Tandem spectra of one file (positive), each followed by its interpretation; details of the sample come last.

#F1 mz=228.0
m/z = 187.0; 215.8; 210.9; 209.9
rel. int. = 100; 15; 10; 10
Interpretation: Reads as inorganic or metal-containing ion. This scan alone may not settle the call. (p = 0.71). It comes off at 7.7 min. CE 35.

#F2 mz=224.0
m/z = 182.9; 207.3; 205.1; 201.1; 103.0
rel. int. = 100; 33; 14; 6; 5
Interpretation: Reads as inorganic or metal-containing ion. This scan alone may not settle the call. (p = 0.78) The spectrum may be mixed. It comes off at 7.8 min. CE 35.

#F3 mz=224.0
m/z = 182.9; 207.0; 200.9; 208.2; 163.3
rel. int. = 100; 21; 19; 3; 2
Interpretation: Reads as inorganic or metal-containing ion. This scan alone may not settle the call. (p = 0.78). It comes off at 7.8 min. CE 35.

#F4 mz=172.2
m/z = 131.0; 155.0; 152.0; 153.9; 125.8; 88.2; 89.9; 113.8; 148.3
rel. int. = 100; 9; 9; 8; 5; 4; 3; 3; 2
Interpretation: Tentative composition C10H22NO+. The call may need more than this one scan. The spectrum may be mixed. It comes off at 7.8 min. CE 35.

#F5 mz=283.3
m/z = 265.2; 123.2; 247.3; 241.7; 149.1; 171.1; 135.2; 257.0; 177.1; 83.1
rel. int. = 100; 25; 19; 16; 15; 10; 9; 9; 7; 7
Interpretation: Tentative composition C18H35O2+. The call may need more than this one scan. The spectrum may be mixed. It comes off at 7.8 min. CE 35.

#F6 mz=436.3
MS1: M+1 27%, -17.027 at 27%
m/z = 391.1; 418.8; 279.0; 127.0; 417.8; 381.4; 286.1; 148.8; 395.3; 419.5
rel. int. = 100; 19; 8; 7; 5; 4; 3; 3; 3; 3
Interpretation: Tentative composition C26H46NO4+. The call may need more than this one scan. It comes off at 7.9 min. CE 35.

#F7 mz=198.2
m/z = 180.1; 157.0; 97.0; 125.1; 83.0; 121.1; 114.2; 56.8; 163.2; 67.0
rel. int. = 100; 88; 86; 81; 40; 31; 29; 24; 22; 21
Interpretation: Tentative composition C12H24NO+. The call may need more than this one scan. The spectrum may be mixed. It comes off at 7.9 min. CE 35.

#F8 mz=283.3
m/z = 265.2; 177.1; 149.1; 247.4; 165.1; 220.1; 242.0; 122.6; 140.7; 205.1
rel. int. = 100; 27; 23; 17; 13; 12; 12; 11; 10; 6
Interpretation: Tentative composition C18H35O2+. The call may need more than this one scan. It comes off at 7.9 min. CE 35.

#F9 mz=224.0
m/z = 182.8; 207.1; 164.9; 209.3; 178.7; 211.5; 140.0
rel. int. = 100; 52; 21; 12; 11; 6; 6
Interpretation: Reads as inorganic or metal-containing ion. This scan alone may not settle the call. (p = 0.78) The spectrum may be mixed. It comes off at 8.2 min. CE 35.

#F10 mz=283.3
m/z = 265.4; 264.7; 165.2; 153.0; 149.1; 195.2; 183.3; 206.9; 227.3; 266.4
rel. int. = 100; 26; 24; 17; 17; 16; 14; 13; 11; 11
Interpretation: Tentative composition C18H35O2+. The call may need more than this one scan. It comes off at 8.3 min. CE 35.

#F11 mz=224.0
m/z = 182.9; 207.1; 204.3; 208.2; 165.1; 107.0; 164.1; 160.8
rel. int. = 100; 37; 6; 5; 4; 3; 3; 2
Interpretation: Reads as inorganic or metal-containing ion. This scan alone may not settle the call. (p = 0.76) The spectrum may be mixed. It comes off at 8.6 min. CE 35.

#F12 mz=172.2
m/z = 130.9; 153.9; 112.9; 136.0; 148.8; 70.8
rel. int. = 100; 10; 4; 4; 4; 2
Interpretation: Tentative composition C10H22NO+. The call may need more than this one scan. It comes off at 8.8 min. CE 35.

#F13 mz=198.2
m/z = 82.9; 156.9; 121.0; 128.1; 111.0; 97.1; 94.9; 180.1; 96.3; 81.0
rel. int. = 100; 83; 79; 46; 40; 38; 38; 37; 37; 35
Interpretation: Tentative composition C12H24NO+. The call may need more than this one scan. It comes off at 8.8 min. CE 35.

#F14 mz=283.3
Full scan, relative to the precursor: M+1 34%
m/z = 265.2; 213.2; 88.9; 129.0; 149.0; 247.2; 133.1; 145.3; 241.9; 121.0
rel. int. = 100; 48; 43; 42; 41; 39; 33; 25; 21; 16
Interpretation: Tentative composition C18H35O2+. The call may need more than this one scan. It comes off at 9.0 min. CE 35.

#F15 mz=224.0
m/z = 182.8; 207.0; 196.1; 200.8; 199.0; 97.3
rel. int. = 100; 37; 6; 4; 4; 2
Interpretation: Reads as inorganic or metal-containing ion. This scan alone may not settle the call. (p = 0.77). It comes off at 9.1 min. CE 35.

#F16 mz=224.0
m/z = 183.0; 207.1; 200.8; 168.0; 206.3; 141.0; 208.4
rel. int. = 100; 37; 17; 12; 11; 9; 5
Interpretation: Reads as inorganic or metal-containing ion. This scan alone may not settle the call. (p = 0.77). It comes off at 9.1 min. CE 35.

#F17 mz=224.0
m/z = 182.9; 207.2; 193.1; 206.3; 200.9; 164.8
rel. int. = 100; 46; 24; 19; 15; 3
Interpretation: Reads as inorganic or metal-containing ion. This scan alone may not settle the call. (p = 0.78). It comes off at 9.1 min. CE 35.

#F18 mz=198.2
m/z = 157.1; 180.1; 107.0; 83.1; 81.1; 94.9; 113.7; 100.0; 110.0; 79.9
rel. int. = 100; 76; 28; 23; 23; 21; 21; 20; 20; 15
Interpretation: Tentative composition C12H24NO+. The call may need more than this one scan. The spectrum may be mixed. It comes off at 9.1 min. CE 35.

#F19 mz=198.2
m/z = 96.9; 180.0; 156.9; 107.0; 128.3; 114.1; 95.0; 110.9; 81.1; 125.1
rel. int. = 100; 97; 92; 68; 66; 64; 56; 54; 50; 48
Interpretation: Tentative composition C12H24NO+. The call may need more than this one scan. It comes off at 9.2 min. CE 35.

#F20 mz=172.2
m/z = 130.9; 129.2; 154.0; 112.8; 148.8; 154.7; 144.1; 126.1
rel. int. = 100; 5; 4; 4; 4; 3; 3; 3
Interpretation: Tentative composition C10H22NO+. The call may need more than this one scan. It comes off at 9.2 min. CE 35.

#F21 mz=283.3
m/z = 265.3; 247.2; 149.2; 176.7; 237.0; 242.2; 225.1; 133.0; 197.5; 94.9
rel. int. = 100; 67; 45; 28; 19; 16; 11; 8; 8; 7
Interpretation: Tentative composition C18H35O2+. The call may need more than this one scan. It comes off at 9.4 min. CE 35.

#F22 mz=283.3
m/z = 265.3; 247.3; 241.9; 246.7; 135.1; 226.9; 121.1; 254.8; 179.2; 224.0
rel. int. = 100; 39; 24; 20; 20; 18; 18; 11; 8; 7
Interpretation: Tentative composition C18H35O2+. The call may need more than this one scan. It comes off at 9.4 min. CE 35.

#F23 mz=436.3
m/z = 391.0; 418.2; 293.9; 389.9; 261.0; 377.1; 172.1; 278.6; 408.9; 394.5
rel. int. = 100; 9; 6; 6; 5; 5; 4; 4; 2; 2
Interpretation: Tentative composition C26H46NO4+. The call may need more than this one scan. It comes off at 9.6 min. CE 35.

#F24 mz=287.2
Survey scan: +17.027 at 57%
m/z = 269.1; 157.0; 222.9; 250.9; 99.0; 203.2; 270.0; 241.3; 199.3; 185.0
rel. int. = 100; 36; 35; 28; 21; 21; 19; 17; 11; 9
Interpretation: Tentative composition C16H31O4+. The call may need more than this one scan. It comes off at 9.6 min. CE 35.

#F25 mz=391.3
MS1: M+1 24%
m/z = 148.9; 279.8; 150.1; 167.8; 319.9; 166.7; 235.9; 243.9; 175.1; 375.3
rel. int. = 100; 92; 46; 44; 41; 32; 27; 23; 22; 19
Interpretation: Tentative composition C24H39O4+. The call may need more than this one scan. It comes off at 9.7 min. CE 35.

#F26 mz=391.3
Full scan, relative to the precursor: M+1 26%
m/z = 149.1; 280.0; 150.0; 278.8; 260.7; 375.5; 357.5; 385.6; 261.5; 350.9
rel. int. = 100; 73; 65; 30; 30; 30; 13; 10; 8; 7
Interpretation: Tentative composition C24H39O4+. The call may need more than this one scan. It comes off at 9.7 min. CE 35.

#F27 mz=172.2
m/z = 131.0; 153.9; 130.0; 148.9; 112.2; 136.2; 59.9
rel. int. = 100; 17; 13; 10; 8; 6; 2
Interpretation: Tentative composition C10H22NO+. The call may need more than this one scan. It comes off at 10.0 min. CE 35.

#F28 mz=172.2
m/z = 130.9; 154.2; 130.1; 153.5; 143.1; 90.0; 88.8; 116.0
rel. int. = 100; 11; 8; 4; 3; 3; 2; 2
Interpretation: Tentative composition C10H22NO+. The call may need more than this one scan. It comes off at 10.4 min. CE 35.

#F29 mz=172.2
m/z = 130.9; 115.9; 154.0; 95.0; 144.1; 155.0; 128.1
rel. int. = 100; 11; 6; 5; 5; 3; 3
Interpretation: Tentative composition C10H22NO+. The call may need more than this one scan. The spectrum may be mixed. It comes off at 10.4 min. CE 35.

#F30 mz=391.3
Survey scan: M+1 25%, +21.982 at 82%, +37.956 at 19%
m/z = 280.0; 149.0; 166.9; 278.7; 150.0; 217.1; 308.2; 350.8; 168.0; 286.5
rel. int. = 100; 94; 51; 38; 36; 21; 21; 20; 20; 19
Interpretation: Tentative composition C24H39O4+. The call may need more than this one scan. It comes off at 10.5 min. CE 35.

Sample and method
Instrument: LTQ-FT (Thermo Fisher Scientific)
Sample: a blank or control run
Study: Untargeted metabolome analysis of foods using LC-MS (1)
